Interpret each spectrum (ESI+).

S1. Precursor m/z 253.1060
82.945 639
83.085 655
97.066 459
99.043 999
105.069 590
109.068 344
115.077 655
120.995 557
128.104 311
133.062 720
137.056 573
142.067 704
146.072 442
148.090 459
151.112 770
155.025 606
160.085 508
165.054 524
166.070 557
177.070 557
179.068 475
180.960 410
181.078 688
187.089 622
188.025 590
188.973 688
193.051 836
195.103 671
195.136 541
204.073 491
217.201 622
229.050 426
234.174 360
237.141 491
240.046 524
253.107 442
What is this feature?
Tentative composition C11H18NaO5+. This spectrum alone may not be enough to confirm it. Some main peaks are unassigned, so the spectrum may be mixed. RT = 3.9 min

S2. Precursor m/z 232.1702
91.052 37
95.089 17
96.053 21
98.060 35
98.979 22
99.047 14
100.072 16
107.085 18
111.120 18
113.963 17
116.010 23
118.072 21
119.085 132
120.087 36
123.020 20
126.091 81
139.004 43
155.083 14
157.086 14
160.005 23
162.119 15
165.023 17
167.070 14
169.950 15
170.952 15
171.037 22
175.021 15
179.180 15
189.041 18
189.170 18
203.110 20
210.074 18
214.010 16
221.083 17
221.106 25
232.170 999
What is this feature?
Tentative composition C15H22NO+. RT = 3.9 min

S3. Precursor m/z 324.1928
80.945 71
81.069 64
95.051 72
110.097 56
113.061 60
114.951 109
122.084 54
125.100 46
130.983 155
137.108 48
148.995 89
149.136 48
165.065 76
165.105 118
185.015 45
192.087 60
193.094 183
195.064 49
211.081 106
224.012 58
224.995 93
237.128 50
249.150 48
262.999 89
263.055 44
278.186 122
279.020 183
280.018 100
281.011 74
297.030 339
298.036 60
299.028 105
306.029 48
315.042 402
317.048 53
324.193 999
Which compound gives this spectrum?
Mass differences fit CH2O2 to 278.186. Fragments with one fitting formula: 137.108 C8H13N2+, 113.061 C6H9O2+, 110.097 C7H12N+. Formula: undetermined. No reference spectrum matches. RT = 3.7 min

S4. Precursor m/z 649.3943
95.084 263
111.083 109
119.085 338 C9H11+
121.099 119
141.018 759 C6H5O4+
144.045 97
147.117 168 C11H15+
161.135 285
163.146 184
175.150 115
177.037 107
177.167 263
187.149 107 C14H19+
189.164 352 C14H21+
196.981 115
201.008 127
201.165 425 C15H21+
203.180 326 C15H23+
205.200 101
217.195 140 C16H25+
221.189 123
227.179 146 C17H23+
247.165 121
249.188 119
261.185 105 C17H25O2+
323.110 99
336.985 95
391.333 101
392.358 99
397.309 210 C27H41O2+
409.347 421 C29H45O+
437.340 999 C30H45O2+
438.350 140 C30H46O2+•
455.346 328
567.375 97
595.365 97 C36H51O7+ (3 H2O lost)
Best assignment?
Likely CC1(C)CCC2(C(=O)O)CCC3(C)C(=CCC4C5(C)CCC(OC6OC(C(=O)O)C(O)C(O)C6O)C(C)(CO)C5CCC43C)C2C1 or a close isomer (C36H56O10, [M+H]+). Class: Prenol lipids. RT = 3.8 min.
Candidates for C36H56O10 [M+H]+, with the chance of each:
CC1(C)CCC2(C(=O)O)CCC3(C)C(=CCC4C5(C)CCC(OC6OC(C(=O)O)C(O)C(O)C6O)C(C)(CO)C5CCC43C)C2C1, p=0.45
other, p=0.55

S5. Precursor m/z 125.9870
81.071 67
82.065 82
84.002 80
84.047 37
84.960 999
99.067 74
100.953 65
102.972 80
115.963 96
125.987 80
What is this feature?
Reads as calcium adduct ion (CaC3H4NO2+). This scan alone may not settle the call. RT = 3.7 min

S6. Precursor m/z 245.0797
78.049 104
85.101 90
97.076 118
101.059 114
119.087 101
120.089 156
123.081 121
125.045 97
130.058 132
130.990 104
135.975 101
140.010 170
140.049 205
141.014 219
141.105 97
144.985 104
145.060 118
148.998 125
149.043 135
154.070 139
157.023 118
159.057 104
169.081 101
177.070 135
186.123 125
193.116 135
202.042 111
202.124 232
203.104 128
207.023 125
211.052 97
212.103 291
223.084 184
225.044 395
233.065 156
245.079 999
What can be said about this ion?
Tentative composition C12H14NaO4+. This scan alone may not settle the call. Some main peaks are unassigned, so the spectrum may be mixed. RT = 3.8 min

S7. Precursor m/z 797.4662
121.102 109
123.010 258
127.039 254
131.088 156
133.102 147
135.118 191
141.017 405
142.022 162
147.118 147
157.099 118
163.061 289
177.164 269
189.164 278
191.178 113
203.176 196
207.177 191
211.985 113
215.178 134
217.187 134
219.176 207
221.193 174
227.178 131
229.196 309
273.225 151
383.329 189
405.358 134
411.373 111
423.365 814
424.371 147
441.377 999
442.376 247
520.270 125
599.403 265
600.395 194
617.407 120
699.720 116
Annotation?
Tentative composition C42H69O14+. RT = 3.8 min

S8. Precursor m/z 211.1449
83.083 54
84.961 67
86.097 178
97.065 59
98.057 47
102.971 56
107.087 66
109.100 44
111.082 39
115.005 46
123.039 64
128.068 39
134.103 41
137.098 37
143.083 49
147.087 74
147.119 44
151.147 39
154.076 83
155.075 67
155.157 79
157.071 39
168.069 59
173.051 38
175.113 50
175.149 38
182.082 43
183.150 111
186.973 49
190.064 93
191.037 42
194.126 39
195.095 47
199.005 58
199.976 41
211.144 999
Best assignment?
Tentative composition C11H19N2O2+. RT = 3.8 min

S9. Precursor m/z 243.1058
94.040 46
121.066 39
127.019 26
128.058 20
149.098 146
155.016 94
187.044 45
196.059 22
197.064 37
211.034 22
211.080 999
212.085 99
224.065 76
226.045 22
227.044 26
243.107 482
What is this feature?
Mass differences fit CH4O to 211.080. Ranked ion formulas (unconfirmed): C12H19O3S+ 0.08. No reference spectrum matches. RT = 3.7 min

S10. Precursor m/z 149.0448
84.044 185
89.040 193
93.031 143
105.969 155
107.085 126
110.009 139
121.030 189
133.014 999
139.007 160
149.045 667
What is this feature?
The ion is C5H9O5+. This scan alone may not settle the call. RT = 3.9 min

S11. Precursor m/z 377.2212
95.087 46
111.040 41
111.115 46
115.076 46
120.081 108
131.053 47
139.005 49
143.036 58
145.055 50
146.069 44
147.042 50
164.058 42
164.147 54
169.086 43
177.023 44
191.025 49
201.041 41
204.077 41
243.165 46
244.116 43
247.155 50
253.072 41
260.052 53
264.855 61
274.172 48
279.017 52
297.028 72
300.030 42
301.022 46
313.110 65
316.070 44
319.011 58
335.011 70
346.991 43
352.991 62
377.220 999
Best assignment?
Tentative composition C22H30N2NaO2+. This ion alone may not settle the call. RT = 3.7 min

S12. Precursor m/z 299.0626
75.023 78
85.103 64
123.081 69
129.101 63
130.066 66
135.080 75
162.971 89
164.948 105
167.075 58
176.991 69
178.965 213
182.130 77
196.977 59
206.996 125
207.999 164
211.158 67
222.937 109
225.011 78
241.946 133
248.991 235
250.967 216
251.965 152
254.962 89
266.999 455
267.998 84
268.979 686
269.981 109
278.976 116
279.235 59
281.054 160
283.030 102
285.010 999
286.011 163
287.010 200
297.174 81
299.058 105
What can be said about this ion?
Mass differences fit C3H9NO2 to 207.999. Formula: undetermined. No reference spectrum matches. RT = 3.7 min

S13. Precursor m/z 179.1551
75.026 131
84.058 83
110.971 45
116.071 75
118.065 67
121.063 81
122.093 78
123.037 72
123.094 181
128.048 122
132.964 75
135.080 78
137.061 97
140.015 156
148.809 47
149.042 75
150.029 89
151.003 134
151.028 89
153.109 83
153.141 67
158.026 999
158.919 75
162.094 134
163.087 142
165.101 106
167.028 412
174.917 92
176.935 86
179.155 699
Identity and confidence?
The ion is C11H19N2+. This scan alone may not settle the call. Some main peaks are unassigned, so the spectrum may be mixed. RT = 3.8 min

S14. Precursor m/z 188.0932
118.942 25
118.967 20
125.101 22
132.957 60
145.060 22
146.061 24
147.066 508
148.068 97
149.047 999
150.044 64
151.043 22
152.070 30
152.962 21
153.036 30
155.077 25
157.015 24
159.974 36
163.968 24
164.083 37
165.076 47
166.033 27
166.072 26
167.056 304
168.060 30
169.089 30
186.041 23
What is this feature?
Likely siloxane background ion. RT = 3.9 min

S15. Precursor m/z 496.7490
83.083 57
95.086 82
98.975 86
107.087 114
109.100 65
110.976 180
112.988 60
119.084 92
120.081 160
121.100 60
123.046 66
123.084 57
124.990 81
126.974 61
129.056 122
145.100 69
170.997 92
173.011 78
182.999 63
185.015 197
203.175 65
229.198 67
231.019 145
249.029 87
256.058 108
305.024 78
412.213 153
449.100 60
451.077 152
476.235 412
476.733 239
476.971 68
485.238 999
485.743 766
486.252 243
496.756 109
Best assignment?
Fragments with one fitting formula: 129.056 C6H9O3+, 120.081 C8H10N+, 107.087 C8H11+, 95.086 C7H11+. Possible markers: 120.081 (phenylalanine immonium). Formula: undetermined. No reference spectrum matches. RT = 3.8 min

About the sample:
Organism: Gordonibacter pamelaeae
Acquired on: maXis
Preparation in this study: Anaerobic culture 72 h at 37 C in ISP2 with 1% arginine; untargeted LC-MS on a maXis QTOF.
This injection: method: maXis; time: 72 h; strain: 3C; medium: ISP2 with 1% arginine; setting: anaerobic, 37 C
Title: UCSF E lenta cultures of 30 isolates
Keywords: culture
Repository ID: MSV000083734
